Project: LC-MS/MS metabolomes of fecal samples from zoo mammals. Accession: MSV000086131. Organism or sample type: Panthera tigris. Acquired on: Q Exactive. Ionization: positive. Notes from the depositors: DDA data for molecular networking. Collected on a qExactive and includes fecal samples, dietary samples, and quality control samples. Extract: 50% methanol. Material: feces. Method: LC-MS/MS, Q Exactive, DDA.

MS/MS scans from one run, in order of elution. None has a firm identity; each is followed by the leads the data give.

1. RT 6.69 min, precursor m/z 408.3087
213.164 ... 7 C16H21+ loss of C8H21NO4
319.242 ... 12 C24H31+ loss of H11NO4
337.252 ... 55 C24H33O+ loss of H9NO3
355.263 ... 100 C24H35O2+ loss of 2 H2O + NH3
373.273 ... 18 C24H37O3+ loss of H2O + NH3
Likely 7alpha-hydroxy-3-oxo-5beta-cholan-24-oate, CC(CCC(=O)O)C1CCC2C3C(O)CC4CC(=O)CCC4(C)C3CCC12C or a close isomer (C24H38O4, [M+NH4]+). Class: Steroids and steroid derivatives.
Structure candidates for C24H38O4 [M+NH4]+, most likely first: 12alpha-hydroxy-3-oxo-5beta-cholan-24-oate, CC(CCC(=O)O)C1CCC2C3CCC4CC(=O)CCC4(C)C3CC(O)C12C: 0.28; 7alpha-hydroxy-3-oxo-5beta-cholan-24-oate, CC(CCC(=O)O)C1CCC2C3C(O)CC4CC(=O)CCC4(C)C3CCC12C: 0.21; CC(CCC(=O)O)C1CCC2C3CC(=O)C4CC(O)CCC4(C)C3CCC12C: 0.03; something else: 0.48

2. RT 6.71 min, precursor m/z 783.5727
135.117 ... 5 C10H15+
149.132 ... 4 C11H17+
161.132 ... 4 C12H17+
189.163 ... 6 C14H21+
195.138 ... 8 C12H19O2+
215.179 ... 8 C16H23+
221.154 ... 9 C14H21O2+
229.195 ... 5 C17H25+
235.168 ... 4 C15H23O2+
243.211 ... 6 C18H27+
247.170 ... 7 C16H23O2+
261.185 ... 5 C17H25O2+
275.200 ... 7 C18H27O2+
319.240 ... 7
321.257 ... 7 C24H33+
337.252 ... 29 C24H33O+
338.256 ... 9
339.268 ... 11 C24H35O+
355.263 ... 54 C24H35O2+
356.266 ... 18
357.278 ... 100 C24H37O2+
373.273 ... 8 C24H37O3+
Best ion formula, uncertain: C48H79O8+.
Structure candidates for C48H78O8 [M+H]+, most likely first: CC(CCC(=O)O)C1CCC2C3C(O)CC4CC(OC(=O)CCC(C)C5CCC6C7C(O)CC8CC(O)CCC8(C)C7CC(O)C56C)CCC4(C)C3CCC12C: 0.08; CC(CCC(=O)OC1CCC2(C)C(C1)CC(O)C1C2CC(O)C2(C)C(C(C)CCC(=O)O)CCC12)C1CCC2C3CCC4CC(O)CCC4(C)C3CC(O)C12C: 0.03; something else: 0.89

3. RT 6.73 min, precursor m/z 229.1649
81.070 ... 8 C6H9+ loss of C4H12N4O2
95.085 ... 6 C7H11+ loss of C3H10N4O2
107.086 ... 5 C8H11+ loss of C2H10N4O2
113.963 ... 7
115.087 ... 100 C5H11N2O+ loss of C5H10N2O
119.086 ... 5
131.974 ... 5
133.101 ... 6
135.117 ... 5
147.117 ... 5
159.117 ... 7
163.965 ... 5
164.984 ... 49
173.132 ... 7
175.073 ... 4
188.000 ... 7
211.148 ... 9
Ion formula C10H21N4O2+; adduct and structure open. A better scan would help confirm this.

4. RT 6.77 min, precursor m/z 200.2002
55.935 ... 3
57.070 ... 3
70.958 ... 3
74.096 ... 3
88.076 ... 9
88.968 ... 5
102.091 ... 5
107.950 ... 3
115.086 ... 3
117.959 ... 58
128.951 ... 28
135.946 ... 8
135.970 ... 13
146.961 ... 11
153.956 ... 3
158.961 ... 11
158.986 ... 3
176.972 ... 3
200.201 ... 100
Ion formula C12H26NO+; adduct and structure open. Much of the strong signal is not assigned to this ion.

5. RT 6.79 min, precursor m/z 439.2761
57.070 ... 28 C4H9+
69.070 ... 4 C5H9+
71.086 ... 22 C5H11+
81.070 ... 13 C6H9+
83.086 ... 6 C6H11+
85.101 ... 12 C6H13+
95.086 ... 21 C7H11+
97.101 ... 4 C7H13+
98.984 ... 9
109.101 ... 14 C8H13+
123.117 ... 9 C9H15+
128.032 ... 11 C3H7NNaO3+
155.010 ... 68
211.205 ... 11 C14H27O+
285.242 ... 100 C17H33O3+ loss of C4H7N2NaO3
352.245 ... 14 C18H35NNaO4+ loss of C3H5NO2
439.278 ... 36 precursor
C21H40N2NaO6+; most likely C21H40N2O6 as [M+Na]+. No structure assigned. Class: Carboxylic acids and derivatives. A better scan would help confirm this.
Structure candidates for C21H40N2O6 [M+Na]+, most likely first: CCCCCCCCCCCCCC(O)CC(=O)NCC(=O)NC(CO)C(=O)O (in silico): 0.06; CC(C)CCCCCCCCCCC(O)CC(=O)NCC(=O)NC(CO)C(=O)O (in silico): 0.05; something else: 0.89

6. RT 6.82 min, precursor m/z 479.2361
176.992 ... 48 C3H7NaO5P+
195.003 ... 100 C3H9NaO6P+
269.040 ... 4 C6H15NaO8P+
285.242 ... 91 C17H33O3+ loss of C3H8NaO6P
387.189 ... 18
437.263 ... 5
479.237 ... 20 precursor
Likely the lipid LPG 14:0 (C20H41O9P, [M+Na]+).

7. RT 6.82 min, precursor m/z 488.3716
86.096 ... 46 C5H12N+
132.102 ... 100 C6H14NO2+
135.117 ... 8 C10H15+
147.117 ... 6 C11H15+
149.132 ... 4 C11H17+
159.117 ... 5 C12H15+
161.133 ... 6 C12H17+
201.163 ... 5 C15H21+
203.143 ... 5 C14H19O+
211.148 ... 8 C16H19+
213.163 ... 5 C16H21+
214.144 ... 10 C11H20NO3+
215.179 ... 13 C16H23+
225.163 ... 6 C17H21+
227.179 ... 5 C17H23+
229.159 ... 10 C16H21O+
229.194 ... 5 C17H25+
239.179 ... 4 C18H23+
243.174 ... 5 C17H23O+
321.257 ... 30
339.268 ... 37 C24H35O+ loss of C6H15NO3
470.362 ... 19 C30H48NO3+ loss of H2O
Tentatively leucinodeoxycholic acid, CC(C)CC(NC(=O)CCC(C)C1CCC2C3CCC4CC(O)CCC4(C)C3CC(O)C12C)C(=O)O or a related isomer (C30H51NO5, [M+H-H2O]+). Class: Steroids and steroid derivatives.

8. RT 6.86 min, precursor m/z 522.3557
120.081 ... 44 C8H10N+
135.117 ... 7 C10H15+
147.117 ... 4 C11H15+
149.132 ... 4 C11H17+
161.132 ... 5 C12H17+
166.086 ... 100 C9H12NO2+
201.163 ... 4 C15H21+
211.148 ... 7 C16H19+
215.179 ... 9 C16H23+
225.164 ... 5 C17H21+
229.159 ... 7 C16H21O+
229.194 ... 5 C17H25+
239.179 ... 4 C18H23+
248.128 ... 7 C14H18NO3+
321.257 ... 25 C24H33+
339.268 ... 28 C24H35O+ loss of C9H13NO3
504.346 ... 7 C33H46NO3+ loss of H2O
Likely Phenylalanine conjugated chenodeoxycholic acid, CC(CCC(=O)NC(Cc1ccccc1)C(=O)O)C1CCC2C3C(O)CC4CC(O)CCC4(C)C3CCC12C or a close isomer (C33H49NO5, [M+H-H2O]+). Class: Steroids and steroid derivatives.
Structure candidates, most likely first: Phe-DCA, CC(CCC(=O)NC(Cc1ccccc1)C(=O)O)C1CCC2C3CCC4CC(O)CCC4(C)C3CC(O)C12C as [M+H-H2O]+: 0.10; CC(CCC(=O)NC(Cc1ccccc1)C(=O)O)C1CCC2C3CC=C4CC(O)CCC4(C)C3CCC12C as [M+H]+: 0.09; Phenylalanine conjugated chenodeoxycholic acid, CC(CCC(=O)NC(Cc1ccccc1)C(=O)O)C1CCC2C3C(O)CC4CC(O)CCC4(C)C3CCC12C as [M+H-H2O]+: 0.05; something else: 0.76

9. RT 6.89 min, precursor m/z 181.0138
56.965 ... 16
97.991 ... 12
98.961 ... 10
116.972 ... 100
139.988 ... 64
Likely inorganic or metal-containing ion.

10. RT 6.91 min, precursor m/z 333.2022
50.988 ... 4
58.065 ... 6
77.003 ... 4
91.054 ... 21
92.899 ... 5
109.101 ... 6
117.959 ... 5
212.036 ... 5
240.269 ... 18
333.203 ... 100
Best ion formula, uncertain: C18H30NaO4+. A better scan would help confirm this.

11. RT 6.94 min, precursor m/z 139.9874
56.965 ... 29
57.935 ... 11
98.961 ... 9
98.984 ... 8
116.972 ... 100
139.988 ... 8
Likely inorganic or metal-containing ion.

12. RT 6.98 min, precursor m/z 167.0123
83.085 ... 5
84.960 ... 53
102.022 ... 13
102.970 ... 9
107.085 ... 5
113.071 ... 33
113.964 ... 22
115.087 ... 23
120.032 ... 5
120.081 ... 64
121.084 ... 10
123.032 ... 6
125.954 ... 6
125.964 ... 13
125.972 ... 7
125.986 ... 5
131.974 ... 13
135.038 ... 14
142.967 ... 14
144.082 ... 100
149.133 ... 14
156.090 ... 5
Likely inorganic or metal-containing ion. A better scan would help confirm this.

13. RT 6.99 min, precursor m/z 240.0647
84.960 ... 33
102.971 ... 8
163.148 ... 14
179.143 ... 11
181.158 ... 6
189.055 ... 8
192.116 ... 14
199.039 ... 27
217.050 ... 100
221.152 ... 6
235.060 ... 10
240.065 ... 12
Likely calcium adduct ion: CaC8H14N3O3+.

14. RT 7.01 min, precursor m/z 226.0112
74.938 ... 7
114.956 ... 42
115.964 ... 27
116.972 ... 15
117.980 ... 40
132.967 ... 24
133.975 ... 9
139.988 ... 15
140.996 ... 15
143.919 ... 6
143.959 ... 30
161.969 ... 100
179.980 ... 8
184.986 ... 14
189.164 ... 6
Likely inorganic or metal-containing ion.

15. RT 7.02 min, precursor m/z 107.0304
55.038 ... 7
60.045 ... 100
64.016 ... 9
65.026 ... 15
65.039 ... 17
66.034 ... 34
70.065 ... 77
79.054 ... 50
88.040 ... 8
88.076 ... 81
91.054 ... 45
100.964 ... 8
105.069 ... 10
No formula scored well. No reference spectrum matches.
